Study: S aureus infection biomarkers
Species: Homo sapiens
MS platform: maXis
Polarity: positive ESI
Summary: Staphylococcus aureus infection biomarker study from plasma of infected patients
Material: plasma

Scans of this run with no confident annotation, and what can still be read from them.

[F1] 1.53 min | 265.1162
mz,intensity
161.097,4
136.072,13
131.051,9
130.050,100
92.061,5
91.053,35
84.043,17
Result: Likely Phenylacetylglutamine, NC(=O)CCC(NC(=O)Cc1ccccc1)C(=O)O (C13H16N2O4, [M+H]+). Class: Carboxylic acids and derivatives.
Structure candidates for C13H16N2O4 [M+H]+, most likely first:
  0.90 Phenylacetylglutamine, NC(=O)CCC(NC(=O)Cc1ccccc1)C(=O)O
  0.10 other
Peaks:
  m/z 84.043 C4H6NO+
  m/z 91.053 C7H7+ benzyl/tropylium
  m/z 130.050 C5H8NO3+ (piece *C(CCC(N)=O)C(=O)O)
  m/z 161.097 C11H13O+

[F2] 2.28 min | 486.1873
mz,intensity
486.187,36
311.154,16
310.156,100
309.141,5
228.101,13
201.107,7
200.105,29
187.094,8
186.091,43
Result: Tentatively Cc1nccn1CC1CCc2c(c3cccc(OC4OC(C(=O)O)C(O)C(O)C4O)c3n2C)C1=O or a related isomer (C24H27N3O8, [M+H]+). Class: Indoles and derivatives.
Structure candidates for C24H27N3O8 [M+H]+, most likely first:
  0.61 Cc1nccn1CC1CCc2c(c3cccc(OC4OC(C(=O)O)C(O)C(O)C4O)c3n2C)C1=O
  0.39 other
Peaks:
  m/z 186.091 C12H12NO+
  m/z 200.105 C13H14NO+
  m/z 228.101 C14H14NO2+
  m/z 310.156 C18H20N3O2+
  m/z 311.154 C22H19N2+
  m/z 486.187 C24H28N3O8+ precursor

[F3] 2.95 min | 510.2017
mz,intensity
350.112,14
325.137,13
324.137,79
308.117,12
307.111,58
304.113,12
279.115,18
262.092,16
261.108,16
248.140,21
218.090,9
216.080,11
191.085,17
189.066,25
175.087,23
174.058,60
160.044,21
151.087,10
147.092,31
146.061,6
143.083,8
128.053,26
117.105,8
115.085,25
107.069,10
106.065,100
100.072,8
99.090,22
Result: Reads as calcium adduct ion (CaC18H38N4O8S+).

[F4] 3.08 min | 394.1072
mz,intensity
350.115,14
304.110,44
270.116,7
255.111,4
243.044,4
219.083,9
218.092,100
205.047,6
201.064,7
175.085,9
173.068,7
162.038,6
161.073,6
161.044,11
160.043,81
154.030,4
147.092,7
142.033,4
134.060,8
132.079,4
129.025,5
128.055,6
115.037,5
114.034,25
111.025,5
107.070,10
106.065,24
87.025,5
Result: Ion C17H20N3O6S+, likely [M+H]+ of C17H19N3O6S; structure open. Class: Carboxylic acids and derivatives.
Peaks:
  m/z 106.065 C7H8N+
  m/z 111.025 C6H7S+
  m/z 132.079 C9H10N+
  m/z 134.060 C8H8NO+
  m/z 147.092 C9H11N2+
  m/z 160.043 C6H10NO2S+
  m/z 161.073 C6H13N2OS+
  m/z 175.085 C10H11N2O+
  m/z 201.064 C11H9N2O2+
  m/z 218.092 C11H12N3O2+
  m/z 255.111 C15H15N2O2+
  m/z 304.110 C15H18N3O2S+
  m/z 350.115 C16H20N3O4S+

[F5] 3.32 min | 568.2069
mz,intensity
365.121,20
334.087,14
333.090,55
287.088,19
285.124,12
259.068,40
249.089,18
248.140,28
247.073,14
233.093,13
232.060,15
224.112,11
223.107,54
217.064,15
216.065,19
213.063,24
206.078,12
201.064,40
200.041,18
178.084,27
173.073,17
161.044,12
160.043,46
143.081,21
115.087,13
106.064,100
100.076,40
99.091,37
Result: Ion formula probably C24H34N5O9S+.
Peaks:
  m/z 99.091 C5H11N2+
  m/z 100.076 C5H10NO+
  m/z 106.064 C7H8N+
  m/z 115.087 C5H11N2O+
  m/z 143.081 C6H11N2O2+
  m/z 160.043 C6H10NO2S+
  m/z 173.073 C7H13N2OS+
  m/z 223.107 C11H15N2O3+

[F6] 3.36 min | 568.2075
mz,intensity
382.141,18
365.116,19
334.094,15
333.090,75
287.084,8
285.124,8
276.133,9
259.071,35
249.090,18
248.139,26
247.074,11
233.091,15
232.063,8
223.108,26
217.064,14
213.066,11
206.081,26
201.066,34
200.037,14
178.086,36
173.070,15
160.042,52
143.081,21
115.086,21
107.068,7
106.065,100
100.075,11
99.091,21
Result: Ion formula probably C24H34N5O9S+.
Peaks:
  m/z 99.091 C5H11N2+
  m/z 100.075 C5H10NO+
  m/z 106.065 C7H8N+
  m/z 115.086 C5H11N2O+
  m/z 143.081 C6H11N2O2+
  m/z 160.042 C6H10NO2S+
  m/z 173.070 C10H9N2O+
  m/z 178.086 C10H12NO2+
  m/z 200.037 C8H10NO3S+
  m/z 206.081 C11H12NO3+
  m/z 223.108 C11H15N2O3+
  m/z 233.091 C12H13N2O3+
  m/z 276.133 C14H18N3O3+

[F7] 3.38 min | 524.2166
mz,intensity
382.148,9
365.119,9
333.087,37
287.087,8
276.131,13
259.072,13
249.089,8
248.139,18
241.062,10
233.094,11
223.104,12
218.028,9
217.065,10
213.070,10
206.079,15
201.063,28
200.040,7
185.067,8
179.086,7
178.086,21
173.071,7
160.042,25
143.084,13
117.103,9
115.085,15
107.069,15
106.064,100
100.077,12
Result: Ion formula probably C23H34N5O7S+.
Peaks:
  m/z 100.077 C5H10NO+
  m/z 106.064 C7H8N+
  m/z 117.103 C5H13N2O+
  m/z 143.084 C11H11+
  m/z 160.042 C6H10NO2S+
  m/z 173.071 C10H9N2O+
  m/z 178.086 C10H12NO2+
  m/z 200.040 C5H6N5O4+
  m/z 206.079 C11H12NO3+
  m/z 223.104 C6H15N4O5+
  m/z 248.139 C13H18N3O2+

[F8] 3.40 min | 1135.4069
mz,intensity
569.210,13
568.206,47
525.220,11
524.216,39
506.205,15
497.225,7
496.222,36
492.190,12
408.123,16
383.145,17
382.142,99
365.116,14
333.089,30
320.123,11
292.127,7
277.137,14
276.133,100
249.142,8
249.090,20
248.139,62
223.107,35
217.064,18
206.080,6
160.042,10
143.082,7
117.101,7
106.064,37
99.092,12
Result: Ion formula probably C48H67N10O18S2+.
Peaks:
  m/z 99.092 C5H11N2+
  m/z 106.064 C7H8N+
  m/z 117.101 C5H13N2O+
  m/z 143.082 C6H11N2O2+
  m/z 160.042 C6H10NO2S+

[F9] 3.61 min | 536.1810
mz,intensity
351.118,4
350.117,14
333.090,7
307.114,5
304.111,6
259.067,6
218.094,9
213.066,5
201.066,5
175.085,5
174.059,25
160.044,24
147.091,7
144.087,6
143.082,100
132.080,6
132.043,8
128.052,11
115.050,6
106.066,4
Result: Tentatively CCN1CCN(C(=O)NC(C(=O)NC(C(=O)O)C2NC(C(=O)O)C(C)(C)S2)c2ccccc2)C(=O)C1=O or a related isomer (C23H29N5O8S, [M+H]+). Class: Carboxylic acids and derivatives.
Structure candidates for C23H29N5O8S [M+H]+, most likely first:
  0.69 CCN1CCN(C(=O)NC(C(=O)NC(C(=O)O)C2NC(C(=O)O)C(C)(C)S2)c2ccccc2)C(=O)C1=O
  0.31 other
Peaks:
  m/z 106.066 C7H8N+
  m/z 115.050 C4H7N2O2+
  m/z 128.052 C6H10NS+
  m/z 132.043 C8H6NO+
  m/z 132.080 C9H10N+
  m/z 143.082 C6H11N2O2+
  m/z 147.091 C9H11N2+
  m/z 160.044 C6H10NO2S+
  m/z 174.059 C7H12NO2S+

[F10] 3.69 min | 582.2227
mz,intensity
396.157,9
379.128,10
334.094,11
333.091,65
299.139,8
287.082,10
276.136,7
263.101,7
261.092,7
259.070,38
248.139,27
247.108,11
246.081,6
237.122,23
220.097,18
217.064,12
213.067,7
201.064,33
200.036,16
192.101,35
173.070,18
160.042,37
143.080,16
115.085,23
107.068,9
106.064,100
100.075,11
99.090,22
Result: Ion C25H36N5O9S+, likely [M+H]+ of C25H35N5O9S; structure open.
Structure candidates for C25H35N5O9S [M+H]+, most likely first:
  0.15 CCOC(=O)C(NC(=O)C(NC(=O)NCCN(CC)C(=O)C(=O)O)c1ccccc1)C1NC(C(=O)O)C(C)(C)S1 (in silico)
  0.85 other
Peaks:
  m/z 99.090 C5H11N2+
  m/z 100.075 C5H10NO+
  m/z 106.064 C7H8N+
  m/z 115.085 C5H11N2O+
  m/z 143.080 C6H11N2O2+
  m/z 160.042 C6H10NO2S+
  m/z 173.070 C10H9N2O+
  m/z 192.101 C11H14NO2+
  m/z 220.097 C12H14NO3+
  m/z 237.122 C12H17N2O3+
  m/z 248.139 C13H18N3O2+

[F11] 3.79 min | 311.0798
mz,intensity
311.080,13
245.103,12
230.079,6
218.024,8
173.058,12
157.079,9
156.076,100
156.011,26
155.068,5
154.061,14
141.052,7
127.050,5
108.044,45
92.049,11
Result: Likely Sulfadimethoxine, COc1cc(NS(=O)(=O)c2ccc(N)cc2)nc(OC)n1 (C12H14N4O4S, [M+H]+). Class: Benzene and substituted derivatives. A better scan would help confirm this.
Structure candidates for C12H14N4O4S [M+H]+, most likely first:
  0.71 Sulfadimethoxine, COc1cc(NS(=O)(=O)c2ccc(N)cc2)nc(OC)n1
  0.08 sulphamoprine, COc1cc(OC)nc(NS(=O)(=O)c2ccc(N)cc2)n1
  0.04 Sulfadoxine, COc1ncnc(NS(=O)(=O)c2ccc(N)cc2)c1OC
  0.17 other
Peaks:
  m/z 92.049 C6H6N+ (piece *c1ccc(N)cc1)
  m/z 108.044 C6H6NO+
  m/z 127.050 C5H7N2O2+
  m/z 154.061 C6H8N3O2+ (piece *Nc1cc(OC)nc(OC)n1)
  m/z 156.011 C6H6NO2S+ (piece *S(=O)(=O)c1ccc(N)cc1)
  m/z 156.076 C6H10N3O2+ (piece *Nc1cc(OC)nc(OC)n1)
  m/z 218.024 C6H8N3O4S+ (piece *S(=O)(=O)Nc1cc(OC)nc(OC)n1)
  m/z 245.103 C12H13N4O2+
  m/z 311.080 C12H15N4O4S+ precursor

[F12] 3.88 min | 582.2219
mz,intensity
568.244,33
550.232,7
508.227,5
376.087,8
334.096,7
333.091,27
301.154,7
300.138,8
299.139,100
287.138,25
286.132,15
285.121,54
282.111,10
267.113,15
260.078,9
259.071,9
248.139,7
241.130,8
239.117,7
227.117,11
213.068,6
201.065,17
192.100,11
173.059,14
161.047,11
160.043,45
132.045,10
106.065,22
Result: Ion formula probably C25H36N5O9S+. A better scan would help confirm this.
Peaks:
  m/z 106.065 C7H8N+
  m/z 132.045 C8H6NO+
  m/z 160.043 C6H10NO2S+
  m/z 173.059 C11H9O2+
  m/z 192.100 C11H14NO2+
  m/z 248.139 C13H18N3O2+

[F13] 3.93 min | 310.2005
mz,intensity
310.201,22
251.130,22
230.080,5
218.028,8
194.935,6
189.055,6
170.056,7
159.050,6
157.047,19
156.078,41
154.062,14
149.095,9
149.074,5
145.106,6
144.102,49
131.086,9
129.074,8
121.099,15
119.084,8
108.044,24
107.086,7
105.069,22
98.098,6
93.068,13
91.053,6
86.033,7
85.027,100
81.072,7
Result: A weak lead: CAR 10:3, C17H27NO4, [M+H]+.
Peaks:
  m/z 85.027 C4H5O2+
  m/z 91.053 C7H7+
  m/z 93.068 C7H9+
  m/z 105.069 C8H9+
  m/z 107.086 C8H11+
  m/z 108.044 C6H6NO+
  m/z 119.084 C9H11+
  m/z 131.086 C10H11+
  m/z 144.102 C7H14NO2+
  m/z 149.095 C10H13O+
  m/z 251.130 C14H19O4+
  m/z 310.201 C17H28NO4+ precursor

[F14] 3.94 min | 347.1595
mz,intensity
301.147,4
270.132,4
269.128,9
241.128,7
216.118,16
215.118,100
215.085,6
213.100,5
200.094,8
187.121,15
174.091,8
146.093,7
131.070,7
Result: Ion C18H23N2O5+, likely [M+H]+ of C18H22N2O5; structure open.
Peaks:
  m/z 131.070 C6H11O3+
  m/z 174.091 C11H12NO+
  m/z 187.121 C12H15N2+
  m/z 215.085 C17H11+
  m/z 215.118 C13H15N2O+
  m/z 269.128 C16H17N2O2+

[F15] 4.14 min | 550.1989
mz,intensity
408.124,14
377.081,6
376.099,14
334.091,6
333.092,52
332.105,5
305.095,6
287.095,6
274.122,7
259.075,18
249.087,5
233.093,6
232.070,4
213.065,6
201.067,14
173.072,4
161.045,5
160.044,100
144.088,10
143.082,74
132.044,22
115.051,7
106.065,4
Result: Tentatively CCN1CCN(C(=O)NC(C(=O)NC(C(=O)OC)C2NC(C(=O)O)C(C)(C)S2)c2ccccc2)C(=O)C1=O or a related isomer (C24H31N5O8S, [M+H]+). Class: Carboxylic acids and derivatives.
Structure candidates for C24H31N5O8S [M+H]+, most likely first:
  0.61 CCN1CCN(C(=O)NC(C(=O)NC(C(=O)OC)C2NC(C(=O)O)C(C)(C)S2)c2ccccc2)C(=O)C1=O
  0.39 other
Peaks:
  m/z 106.065 C7H8N+
  m/z 115.051 C4H7N2O2+
  m/z 132.044 C8H6NO+
  m/z 143.082 C6H11N2O2+
  m/z 160.044 C6H10NO2S+
